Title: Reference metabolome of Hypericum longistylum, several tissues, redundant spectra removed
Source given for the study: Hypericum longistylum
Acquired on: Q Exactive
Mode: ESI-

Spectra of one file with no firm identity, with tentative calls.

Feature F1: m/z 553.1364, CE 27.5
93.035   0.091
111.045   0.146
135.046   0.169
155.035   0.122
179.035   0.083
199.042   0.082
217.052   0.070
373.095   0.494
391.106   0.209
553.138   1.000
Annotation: Small ions: 155.035 C7H7O4-, 111.045 C6H7O2-, 93.035 C6H5O-. Commonly read as 93.035 (phenolate), though other structures fit.

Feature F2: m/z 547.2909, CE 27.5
57.035   0.158 C3H5O-
61.988   0.400
85.066   0.158 C5H9O-
87.045   0.327 C4H7O2-
111.045   1.000 C6H7O2-
137.097   0.188 C9H13O-
199.098   0.244 C10H15O4-
235.134   0.210 C14H19O3-
403.173   0.236
547.290   0.745 C30H43O9- precursor
Annotation: Tentative composition C30H43O9-. (p = 0.83)

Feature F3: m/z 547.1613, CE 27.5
109.030   0.219 C6H5O2-
123.045   0.123 C7H7O2-
177.019   0.391 C9H5O4-
189.019   0.727
216.006   0.293
217.014   0.615
219.030   0.200 C11H7O5-
325.072   0.157 C18H13O6-
341.067   1.000 C18H13O7-
419.114   0.477 C24H19O7-
Annotation: Tentative composition C30H27O10-. (p = 0.83)

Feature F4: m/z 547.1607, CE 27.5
109.030   0.111 C6H5O2-
123.045   0.107 C7H7O2-
177.020   0.181 C9H5O4-
189.019   0.410
190.027   0.082
217.014   0.266
219.030   0.106 C11H7O5-
223.098   0.196 C12H15O4-
341.067   1.000 C18H13O7-
342.070   0.112
Annotation: C30H27O10-; most likely C30H28O10 as [M-H]-. No structure assigned. (p = 0.82)

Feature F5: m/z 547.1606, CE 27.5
109.030   0.103 C6H5O2-
123.045   0.092 C7H7O2-
177.019   0.194 C9H5O4-
189.020   0.442
191.035   0.090 C10H7O4-
217.014   0.319
219.030   0.107 C11H7O5-
231.030   0.091 C12H7O5-
341.067   1.000 C18H13O7-
342.070   0.128
Annotation: C30H27O10-; most likely C30H28O10 as [M-H]-. No structure assigned. (p = 0.83)

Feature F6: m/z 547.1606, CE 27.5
109.030   0.109 C6H5O2-
123.045   0.108 C7H7O2-
177.020   0.188 C9H5O4-
189.020   0.425
190.027   0.093
217.014   0.289
219.030   0.104 C11H7O5-
231.030   0.095 C12H7O5-
341.067   1.000 C18H13O7-
342.070   0.124
Annotation: C30H27O10-; most likely C30H28O10 as [M-H]-. No structure assigned. (p = 0.83)

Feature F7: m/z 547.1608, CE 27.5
109.030   0.111 C6H5O2-
123.045   0.102 C7H7O2-
177.019   0.191 C9H5O4-
189.020   0.430
190.027   0.090
217.014   0.288
219.030   0.111 C11H7O5-
231.030   0.089 C12H7O5-
341.067   1.000 C18H13O7-
342.070   0.123
Annotation: C30H27O10-; most likely C30H28O10 as [M-H]-. No structure assigned. (p = 0.83)

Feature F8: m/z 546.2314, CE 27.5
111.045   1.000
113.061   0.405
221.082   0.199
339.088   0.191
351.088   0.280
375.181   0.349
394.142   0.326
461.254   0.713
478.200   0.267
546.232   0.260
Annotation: Small ions: 113.061 C6H9O2-, 111.045 C6H7O2-.

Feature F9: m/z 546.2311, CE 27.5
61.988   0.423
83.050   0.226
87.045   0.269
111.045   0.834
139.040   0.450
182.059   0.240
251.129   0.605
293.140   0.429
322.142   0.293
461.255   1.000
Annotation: Small ions: 139.040 C7H7O3-, 111.045 C6H7O2-, 87.045 C4H7O2-, 83.050 C5H7O-.

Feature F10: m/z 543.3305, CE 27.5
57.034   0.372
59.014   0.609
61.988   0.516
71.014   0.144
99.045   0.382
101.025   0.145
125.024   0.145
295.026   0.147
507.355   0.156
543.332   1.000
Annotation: Losses from the precursor: HCl to 507.355. Small ions: 125.024 C6H5O3-, 101.025 C4H5O3-, 99.045 C5H7O2-, 71.014 C3H3O2-, 59.014 C2H3O2-, 57.034 C3H5O-.

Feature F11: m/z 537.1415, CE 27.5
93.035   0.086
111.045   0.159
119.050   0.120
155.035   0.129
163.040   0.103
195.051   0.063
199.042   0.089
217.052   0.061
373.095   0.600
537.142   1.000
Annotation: Small ions: 155.035 C7H7O4-, 111.045 C6H7O2-, 93.035 C6H5O-.

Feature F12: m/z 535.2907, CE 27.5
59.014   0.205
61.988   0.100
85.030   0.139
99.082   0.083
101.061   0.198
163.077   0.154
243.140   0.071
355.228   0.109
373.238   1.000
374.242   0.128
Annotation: Losses from the precursor: C6H10O5 to 373.238, C6H12O6 to 355.228. Small ions: 101.061 C5H9O2-, 99.082 C6H11O-, 85.030 C4H5O2-, 59.014 C2H3O2-.

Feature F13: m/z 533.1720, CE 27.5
59.014   0.011
85.030   0.083 C4H5O2-
87.009   0.019
93.035   0.030
127.040   0.022
191.056   1.000 C7H11O6-
192.060   0.045
Annotation: Tentative composition C19H33O17-. (p = 0.82)

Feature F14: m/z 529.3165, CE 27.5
235.098   0.042 C13H15O4-
305.140   0.068 C17H21O5-
308.126   0.087 C16H20O6-•
333.135   0.102 C18H21O6-
347.186   0.086 C20H27O5-
375.181   0.091 C21H27O6-
376.189   0.816 C21H28O6-•
377.193   0.117
460.247   0.045
529.317   1.000 C31H45O7- precursor
Annotation: Tentative composition C31H45O7-. (p = 0.80)

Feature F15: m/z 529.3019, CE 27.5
59.014   0.067 C2H3O2-
71.014   0.058 C3H3O2-
89.025   0.050 C3H5O3-
101.025   0.063 C4H5O3-
195.139   0.085 C12H19O2-
223.134   0.057 C13H19O3-
253.093   0.314 C9H17O8-
275.202   0.071 C18H27O2-
293.212   1.000 C18H29O3-
294.216   0.117
Annotation: A weak lead: MGMG 18:3;O, C27H46O10, [M-H]-. (p = 0.59)

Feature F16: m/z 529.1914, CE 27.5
61.988   0.118
139.040   0.080 C7H7O3-
179.108   0.271 C11H15O2-
223.098   1.000 C12H15O4-
224.101   0.071
247.097   0.181 C14H15O4-
265.108   0.069 C14H17O5-
385.150   0.205 C18H25O9-
427.161   0.130 C20H27O10-
529.192   0.157 C24H33O13- precursor
Annotation: Tentative composition C24H33O13-. (p = 0.83)

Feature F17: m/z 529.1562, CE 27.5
67.019   0.136 C4H3O-
87.009   0.194 C3H3O3-
93.035   1.000 C6H5O-
111.045   0.138 C6H7O2-
134.038   0.131 C8H6O2-•
173.046   0.603 C7H9O5-
175.061   0.257 C7H11O5-
191.056   0.293 C7H11O6-
193.051   0.133 C10H9O4-
529.156   0.721 C23H29O14- precursor
Annotation: Tentatively COc1cc(C=CC(=O)OC2CC(O)(C(=O)O)CC(O)C2O)ccc1OC1OC(CO)C(O)C(O)C1O or a related isomer (C23H30O14, [M-H]-). (p = 0.52).
Chance of each structure for C23H30O14 [M-H]-: 19% COc1cc(C=CC(=O)OC2CC(O)(C(=O)O)CC(O)C2O)ccc1OC1OC(CO)C(O)C(O)C1O; 81% other

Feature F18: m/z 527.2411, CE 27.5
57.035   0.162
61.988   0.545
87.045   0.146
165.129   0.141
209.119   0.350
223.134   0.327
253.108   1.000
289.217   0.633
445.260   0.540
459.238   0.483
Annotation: Small ions: 165.129 C11H17O-, 87.045 C4H7O2-, 57.035 C3H5O-.

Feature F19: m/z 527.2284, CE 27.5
57.034   0.159 C3H5O-
61.988   0.109
119.050   1.000 C8H7O-
121.030   0.277 C7H5O2-
145.030   0.503 C9H5O2-
199.077   0.300 C13H11O2-
209.118   0.103 C12H17O3-
227.071   0.198 C14H11O3-
327.160   0.117 C20H23O4-
451.212   0.306 C27H31O6- loss of C2H4O3
Annotation: Tentative composition C29H35O9-. (p = 0.81)

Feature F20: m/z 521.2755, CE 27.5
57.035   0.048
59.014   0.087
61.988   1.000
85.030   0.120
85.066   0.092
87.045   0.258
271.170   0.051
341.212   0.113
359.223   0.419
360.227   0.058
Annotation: Losses from the precursor: C6H10O5 to 359.223, C6H12O6 to 341.212. Small ions: 87.045 C4H7O2-, 85.066 C5H9O-, 85.030 C4H5O2-, 59.014 C2H3O2-.

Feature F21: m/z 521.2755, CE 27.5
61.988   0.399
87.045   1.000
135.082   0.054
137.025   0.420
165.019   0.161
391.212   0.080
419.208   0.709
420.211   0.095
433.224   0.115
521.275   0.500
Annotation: Small ions: 135.082 C9H11O-, 87.045 C4H7O2-.

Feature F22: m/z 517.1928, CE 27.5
59.014   1.000 C2H3O2-
71.014   0.753 C3H3O2-
89.025   0.786 C3H5O3-
101.025   0.173 C4H5O3-
125.025   0.384 C6H5O3-
131.035   0.196 C5H7O4-
148.053   0.380 C9H8O2-•
149.046   0.231 C5H9O5-
293.088   0.349 C11H17O9-
306.076   0.277
Annotation: C23H33O13-; most likely C22H32O11 as [M+HCOO]-. No structure assigned. (p = 0.74)

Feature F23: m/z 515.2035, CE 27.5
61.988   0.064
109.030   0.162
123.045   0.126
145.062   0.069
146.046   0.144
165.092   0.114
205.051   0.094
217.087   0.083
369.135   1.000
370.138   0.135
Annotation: Small ions: 145.062 C5H9N2O3-, 123.045 C7H7O2-, 109.030 C6H5O2-. Tentative formulas, best first: C26H31N2O9- (score 0.46, explains 100%).

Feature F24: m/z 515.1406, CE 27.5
85.030   0.054 C4H5O2-
93.035   0.159 C6H5O-
135.045   0.159 C8H7O2-
161.025   0.105 C9H5O3-
173.046   0.052 C7H9O5-
179.035   0.144 C9H7O4-
191.056   1.000 C7H11O6-
192.060   0.051
353.088   0.102 C16H17O9-
515.141   0.546 C22H27O14- precursor
Annotation: Tentatively O=C(C=Cc1ccc(OC2OC(CO)C(O)C(O)C2O)c(O)c1)OC1CC(O)(C(=O)O)CC(O)C1O or a related isomer (C22H28O14, [M-H]-). (p = 0.53).
Chance of each structure for C22H28O14 [M-H]-: 34% O=C(C=Cc1ccc(OC2OC(CO)C(O)C(O)C2O)c(O)c1)OC1CC(O)(C(=O)O)CC(O)C1O; 4% 4-O-(4-O-glucopyranosylcaffeoyl)quinic acid, O=C(C=Cc1ccc(OC2OC(CO)C(O)C(O)C2O)c(O)c1)OC1C(O)CC(O)(C(=O)O)CC1O; 62% other

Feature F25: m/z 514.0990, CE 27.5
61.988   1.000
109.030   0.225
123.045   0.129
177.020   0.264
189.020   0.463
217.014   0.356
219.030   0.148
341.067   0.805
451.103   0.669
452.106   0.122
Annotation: Tentative formulas, best first: C16H26N3O12P2- (score 0.88, explains 100%). Assuming C16H26N3O12P2-: peaks explained: 341.067 C10H19N2O7P2-, 219.030 C11H7O5-, 123.045 C7H7O2-, 109.030 C6H5O2-.

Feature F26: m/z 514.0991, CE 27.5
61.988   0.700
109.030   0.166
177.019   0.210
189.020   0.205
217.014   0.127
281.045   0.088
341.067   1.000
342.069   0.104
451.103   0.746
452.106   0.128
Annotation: Tentative formulas, best first: C24H20NO12- (score 0.83, explains 95%); C16H26N3O12P2- (score 0.09, explains 100%). Assuming C24H20NO12-: assigned ions: 341.067 C18H13O7-, 281.045 C16H9O5-, 177.019 C9H5O4-, 109.030 C6H5O2-.

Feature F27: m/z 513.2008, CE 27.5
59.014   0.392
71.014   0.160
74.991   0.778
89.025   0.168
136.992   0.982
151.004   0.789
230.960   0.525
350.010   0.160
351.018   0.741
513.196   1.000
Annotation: Small ions: 89.025 C3H5O3-, 71.014 C3H3O2-, 59.014 C2H3O2-. Commonly read as 89.025 (lactate), though other structures fit. Tentative formulas, best first: C21H37O12S- (score 0.09, explains 84%).

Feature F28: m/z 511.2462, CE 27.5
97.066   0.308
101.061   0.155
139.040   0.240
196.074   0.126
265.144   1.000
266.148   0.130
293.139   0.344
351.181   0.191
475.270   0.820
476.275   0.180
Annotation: Losses from the precursor: HCl to 475.270. Small ions: 101.061 C5H9O2-, 97.066 C6H9O-.

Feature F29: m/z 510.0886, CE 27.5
61.988   0.135
151.004   0.110
178.999   0.061
243.030   0.061 C13H7O5-
255.030   0.194
271.024   0.352
300.028   0.626 C15H8O7-•
301.035   0.448 C15H9O7-
447.093   1.000
448.097   0.154
Annotation: Tentative composition C21H20NO14-. (p = 0.58)

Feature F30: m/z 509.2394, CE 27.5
61.988   0.251
87.045   0.325 C4H7O2-
111.045   1.000 C6H7O2-
209.082   0.299 C11H13O4-
225.113   0.277 C12H17O4-
251.092   0.288 C13H15O5-
283.119   0.217 C14H19O6-
333.134   0.665 C18H21O6-
353.161   0.858 C18H25O7-
509.240   0.216 C26H37O10- precursor
Annotation: Tentative composition C26H37O10-. (p = 0.81)
